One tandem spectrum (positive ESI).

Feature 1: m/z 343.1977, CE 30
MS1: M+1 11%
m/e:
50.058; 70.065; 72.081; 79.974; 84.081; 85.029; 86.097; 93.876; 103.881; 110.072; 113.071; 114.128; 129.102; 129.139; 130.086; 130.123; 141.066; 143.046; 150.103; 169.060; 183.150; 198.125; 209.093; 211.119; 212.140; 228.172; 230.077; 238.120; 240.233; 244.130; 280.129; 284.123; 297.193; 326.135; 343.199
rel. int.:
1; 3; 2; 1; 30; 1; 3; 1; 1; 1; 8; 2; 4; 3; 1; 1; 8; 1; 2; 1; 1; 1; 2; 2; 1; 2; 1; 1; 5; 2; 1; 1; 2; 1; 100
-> Ion formula probably C15H27N4O5+. Confidence 0.55. It comes off at 8.2 min.
Peaks: 70.065: C4H8N+ | 72.081: C4H10N+ | 84.081: C5H10N+ | 86.097: C5H12N+ | 113.071: C5H9N2O+ | 114.128: C7H16N+ | 129.102: C6H13N2O+ | 129.139: C7H17N2+ | 141.066: C6H9N2O2+ | 143.046: C5H7N2O3+ | 150.103: C8H12N3+ | 169.060: C7H9N2O3+ | 209.093: C10H13N2O3+ | 211.119: C9H15N4O2+ | 230.077: C8H12N3O5+ | 297.193: C14H25N4O3+ | 343.199: C15H27N4O5+ (precursor)

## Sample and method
MS platform: Thermo Q Exactive HF hybrid Orbitrap
Study design: Mice of the genetically resistant CBA/J strain were switched for two days to a free L-amino acid diet, a casein diet or vivarium chow, without infection. Small intestinal content metabolomics asks how dietary amino acids change the gut metabolome that supports Salmonella Typhimurium colonization.
Preparation in this study: Intestinal content lysed in acetonitrile/methanol/ammonium bicarbonate, protein precipitated with methanol, MTBE liquid-liquid extraction, hydrophilic phase analysed by HILIC ( XBridge BEH Amide) on Q Exactive HF, positive mode.
Run type: pooled QC
Sample metadata: material: Feces; chromatography: HILIC; XBridge BEH Amide (100 x 2.1mm,2.5um)
Title: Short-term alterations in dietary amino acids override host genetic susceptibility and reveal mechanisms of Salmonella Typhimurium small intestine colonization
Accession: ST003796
